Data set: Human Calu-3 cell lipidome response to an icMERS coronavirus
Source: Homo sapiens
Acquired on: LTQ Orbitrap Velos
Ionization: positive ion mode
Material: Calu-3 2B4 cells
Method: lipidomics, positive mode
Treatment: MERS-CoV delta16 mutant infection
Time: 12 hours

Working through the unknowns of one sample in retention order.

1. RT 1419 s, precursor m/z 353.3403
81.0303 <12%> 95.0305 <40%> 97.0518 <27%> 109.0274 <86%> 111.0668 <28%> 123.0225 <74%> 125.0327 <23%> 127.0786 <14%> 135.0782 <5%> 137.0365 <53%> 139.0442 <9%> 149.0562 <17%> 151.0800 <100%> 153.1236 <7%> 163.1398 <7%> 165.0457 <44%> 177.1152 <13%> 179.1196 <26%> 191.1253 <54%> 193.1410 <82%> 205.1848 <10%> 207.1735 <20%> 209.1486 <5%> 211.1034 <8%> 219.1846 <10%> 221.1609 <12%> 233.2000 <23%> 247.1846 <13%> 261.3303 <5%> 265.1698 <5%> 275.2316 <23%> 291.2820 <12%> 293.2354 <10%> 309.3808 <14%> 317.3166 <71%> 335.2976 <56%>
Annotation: The ion is C23H45O2+. A better scan would help confirm this. Some main peaks are unassigned, so the spectrum may be mixed.

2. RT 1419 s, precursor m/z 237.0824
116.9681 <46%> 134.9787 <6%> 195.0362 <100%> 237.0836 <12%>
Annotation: Reads as calcium adduct ion (CaC8H21O3S+).

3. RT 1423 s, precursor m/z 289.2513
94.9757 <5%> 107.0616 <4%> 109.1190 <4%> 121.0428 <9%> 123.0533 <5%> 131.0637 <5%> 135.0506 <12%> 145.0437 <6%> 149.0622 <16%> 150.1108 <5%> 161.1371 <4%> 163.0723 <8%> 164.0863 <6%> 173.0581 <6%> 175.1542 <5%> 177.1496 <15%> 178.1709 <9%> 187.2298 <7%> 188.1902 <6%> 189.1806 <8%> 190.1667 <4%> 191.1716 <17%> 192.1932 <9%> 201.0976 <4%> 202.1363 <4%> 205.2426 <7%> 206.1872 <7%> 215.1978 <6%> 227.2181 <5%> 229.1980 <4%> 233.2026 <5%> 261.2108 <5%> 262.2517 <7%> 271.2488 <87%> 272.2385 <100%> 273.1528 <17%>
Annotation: The ion is C20H33O+. A better scan would help confirm this. Some main peaks are unassigned, so the spectrum may be mixed.

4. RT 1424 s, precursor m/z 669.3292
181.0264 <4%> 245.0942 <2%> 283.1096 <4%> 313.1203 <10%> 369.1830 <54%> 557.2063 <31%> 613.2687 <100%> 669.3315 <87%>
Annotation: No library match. Formula candidates: C41H46N2NaO5+ (score 0.22, explains 100%). Precursor loses C4H8 to 613.2687.

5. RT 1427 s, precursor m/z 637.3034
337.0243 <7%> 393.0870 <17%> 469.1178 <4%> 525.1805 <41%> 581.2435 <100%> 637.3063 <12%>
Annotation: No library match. Formula candidates: C29H49O15+ (score 0.70, explains 92%). The first would be C29H48O15 as [M+H]+. If C29H49O15+: fragments: 581.2435 C25H41O15+, 525.1805 C21H33O15+, 469.1178 C17H25O15+, 393.0870 C11H21O15+, 337.0243 C7H13O15+. Precursor loses C4H8 to 581.2435.

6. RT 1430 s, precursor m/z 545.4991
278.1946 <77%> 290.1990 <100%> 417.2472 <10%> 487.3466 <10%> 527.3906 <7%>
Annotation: Best ion formula, uncertain: C33H66N2NaO2+. This ion alone may not settle the call.

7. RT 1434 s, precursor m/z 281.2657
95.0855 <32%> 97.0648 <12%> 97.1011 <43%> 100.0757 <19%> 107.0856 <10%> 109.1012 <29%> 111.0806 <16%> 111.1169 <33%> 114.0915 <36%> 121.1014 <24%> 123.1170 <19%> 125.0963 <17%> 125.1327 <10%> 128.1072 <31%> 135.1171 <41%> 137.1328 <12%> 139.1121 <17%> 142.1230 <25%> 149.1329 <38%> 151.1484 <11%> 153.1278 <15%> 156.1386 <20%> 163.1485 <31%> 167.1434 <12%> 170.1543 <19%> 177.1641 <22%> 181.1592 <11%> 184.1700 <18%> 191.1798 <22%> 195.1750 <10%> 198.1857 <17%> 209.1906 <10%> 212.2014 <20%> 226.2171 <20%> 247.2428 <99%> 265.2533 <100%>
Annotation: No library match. No formula scored well.

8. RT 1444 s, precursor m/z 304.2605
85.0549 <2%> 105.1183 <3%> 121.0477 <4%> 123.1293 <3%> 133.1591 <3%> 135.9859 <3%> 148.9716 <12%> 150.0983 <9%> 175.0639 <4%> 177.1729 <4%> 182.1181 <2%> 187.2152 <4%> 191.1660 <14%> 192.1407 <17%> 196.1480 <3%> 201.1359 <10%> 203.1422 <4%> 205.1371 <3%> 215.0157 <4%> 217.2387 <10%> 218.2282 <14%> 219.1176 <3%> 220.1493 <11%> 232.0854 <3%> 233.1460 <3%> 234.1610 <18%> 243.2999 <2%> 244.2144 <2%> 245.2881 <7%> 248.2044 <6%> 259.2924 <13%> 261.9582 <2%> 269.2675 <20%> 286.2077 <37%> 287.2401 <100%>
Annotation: The ion is C18H35NNaO+. This ion alone may not settle the call. Some main peaks are unassigned, so the spectrum may be mixed.

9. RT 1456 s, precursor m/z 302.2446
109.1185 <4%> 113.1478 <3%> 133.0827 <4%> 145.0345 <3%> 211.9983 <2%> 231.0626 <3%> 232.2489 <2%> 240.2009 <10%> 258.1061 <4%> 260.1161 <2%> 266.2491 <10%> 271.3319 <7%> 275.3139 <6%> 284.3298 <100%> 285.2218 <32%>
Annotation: The ion is C18H33NNaO+. This ion alone may not settle the call. Some main peaks are unassigned, so the spectrum may be mixed.

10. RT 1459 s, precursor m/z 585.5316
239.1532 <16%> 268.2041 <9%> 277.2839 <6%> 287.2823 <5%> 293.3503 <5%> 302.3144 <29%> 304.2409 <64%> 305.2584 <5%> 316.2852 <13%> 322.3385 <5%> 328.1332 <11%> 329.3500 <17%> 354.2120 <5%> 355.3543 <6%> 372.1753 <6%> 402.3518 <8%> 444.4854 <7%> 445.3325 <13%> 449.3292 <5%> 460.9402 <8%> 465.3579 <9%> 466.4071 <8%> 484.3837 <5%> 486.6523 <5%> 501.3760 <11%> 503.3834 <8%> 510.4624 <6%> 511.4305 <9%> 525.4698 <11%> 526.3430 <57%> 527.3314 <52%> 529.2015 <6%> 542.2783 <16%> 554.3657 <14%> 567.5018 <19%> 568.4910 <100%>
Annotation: The ion is C36H70N2NaO2+. This ion alone may not settle the call.

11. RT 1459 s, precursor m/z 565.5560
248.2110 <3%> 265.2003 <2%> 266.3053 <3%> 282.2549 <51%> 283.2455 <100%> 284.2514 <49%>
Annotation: Best ion formula, uncertain: C36H71N2O2+. What was isolated is the M+2 isotope of that ion.

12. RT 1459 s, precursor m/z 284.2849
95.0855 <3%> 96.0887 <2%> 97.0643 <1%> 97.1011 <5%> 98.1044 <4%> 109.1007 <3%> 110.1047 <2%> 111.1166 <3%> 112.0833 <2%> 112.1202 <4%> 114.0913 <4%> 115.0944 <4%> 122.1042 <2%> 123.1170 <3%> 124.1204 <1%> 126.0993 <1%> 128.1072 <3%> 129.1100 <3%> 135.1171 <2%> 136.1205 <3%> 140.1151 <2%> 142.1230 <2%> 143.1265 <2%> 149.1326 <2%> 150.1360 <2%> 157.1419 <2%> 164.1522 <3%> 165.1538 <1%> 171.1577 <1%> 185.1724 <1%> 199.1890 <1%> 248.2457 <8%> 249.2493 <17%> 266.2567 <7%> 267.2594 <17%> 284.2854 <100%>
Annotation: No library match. No formula scored well. Precursor loses NH3 to 267.2594, H2O + NH3 to 249.2493.

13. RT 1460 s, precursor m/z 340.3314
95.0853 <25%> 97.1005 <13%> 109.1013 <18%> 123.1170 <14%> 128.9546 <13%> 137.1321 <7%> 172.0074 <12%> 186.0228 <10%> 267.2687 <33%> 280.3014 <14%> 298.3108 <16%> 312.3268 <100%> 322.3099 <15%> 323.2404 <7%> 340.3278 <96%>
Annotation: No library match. Formula candidates: C20H42N3O+ (score 0.61, explains 66%). The first would be C20H41N3O as [M+H]+. If C20H42N3O+: fragments: 298.3108 C19H40NO+, 280.3014 C19H38N+, 267.2687 C18H35O+, 137.1321 C10H17+, 123.1170 C9H15+, 109.1013 C8H13+, 97.1005 C7H13+, 95.0853 C7H11+.

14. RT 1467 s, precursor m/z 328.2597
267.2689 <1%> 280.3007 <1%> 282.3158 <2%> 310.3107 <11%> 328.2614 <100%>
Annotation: Best ion formula, uncertain: C20H35NNaO+. This ion alone may not settle the call.

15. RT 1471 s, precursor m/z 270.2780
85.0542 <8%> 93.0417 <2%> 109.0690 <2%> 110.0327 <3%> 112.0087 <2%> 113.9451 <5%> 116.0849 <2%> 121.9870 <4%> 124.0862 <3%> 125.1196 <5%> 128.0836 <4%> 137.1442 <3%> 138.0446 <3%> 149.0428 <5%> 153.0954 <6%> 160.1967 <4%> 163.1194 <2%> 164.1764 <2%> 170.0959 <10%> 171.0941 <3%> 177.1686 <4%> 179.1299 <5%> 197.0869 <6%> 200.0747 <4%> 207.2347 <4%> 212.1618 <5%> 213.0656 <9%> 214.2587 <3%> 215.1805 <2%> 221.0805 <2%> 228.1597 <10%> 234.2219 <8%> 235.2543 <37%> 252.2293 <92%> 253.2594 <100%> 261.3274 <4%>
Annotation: Best ion formula, uncertain: C17H36NO+. A better scan would help confirm this. Some main peaks are unassigned, so the spectrum may be mixed.

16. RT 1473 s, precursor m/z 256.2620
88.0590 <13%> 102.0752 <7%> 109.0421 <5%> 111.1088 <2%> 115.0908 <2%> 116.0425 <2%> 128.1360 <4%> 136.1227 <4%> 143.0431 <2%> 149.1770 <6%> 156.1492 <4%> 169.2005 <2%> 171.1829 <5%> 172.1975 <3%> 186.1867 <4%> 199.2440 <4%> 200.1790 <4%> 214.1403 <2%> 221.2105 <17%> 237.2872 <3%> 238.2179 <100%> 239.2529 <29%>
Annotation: Best ion formula, uncertain: C16H34NO+. A better scan would help confirm this. Some main peaks are unassigned, so the spectrum may be mixed.
